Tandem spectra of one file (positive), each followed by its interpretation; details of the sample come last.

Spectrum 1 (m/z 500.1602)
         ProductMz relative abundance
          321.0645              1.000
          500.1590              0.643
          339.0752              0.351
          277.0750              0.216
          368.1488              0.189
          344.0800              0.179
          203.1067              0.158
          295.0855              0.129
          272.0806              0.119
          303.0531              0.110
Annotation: Not annotated. Observed at 250 s.

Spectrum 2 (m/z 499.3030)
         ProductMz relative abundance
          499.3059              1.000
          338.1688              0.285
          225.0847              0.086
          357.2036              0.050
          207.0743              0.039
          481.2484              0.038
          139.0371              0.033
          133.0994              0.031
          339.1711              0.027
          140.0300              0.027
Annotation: Tentative composition C28H44NaO6+. Observed at 258 s.

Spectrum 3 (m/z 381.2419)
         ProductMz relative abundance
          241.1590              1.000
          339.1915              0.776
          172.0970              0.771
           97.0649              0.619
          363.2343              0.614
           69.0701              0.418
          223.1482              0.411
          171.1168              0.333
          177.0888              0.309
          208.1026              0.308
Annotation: Tentative composition C25H33O3+. Observed at 261 s.
Fragment ions: m/z 69.0701 C5H9+; m/z 97.0649 C6H9O+; m/z 171.1168 C13H15+; m/z 223.1482 C17H19+; m/z 241.1590 C17H21O+

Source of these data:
Organism or sample type: Alternaria
Mass spectrometer: Q Exactive
Preparation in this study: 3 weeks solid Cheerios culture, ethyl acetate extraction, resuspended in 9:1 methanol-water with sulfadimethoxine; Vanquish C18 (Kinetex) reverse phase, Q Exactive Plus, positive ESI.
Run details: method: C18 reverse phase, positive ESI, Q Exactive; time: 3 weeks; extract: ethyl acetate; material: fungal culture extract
Study: Chemical and Genetic Fungal Diversity
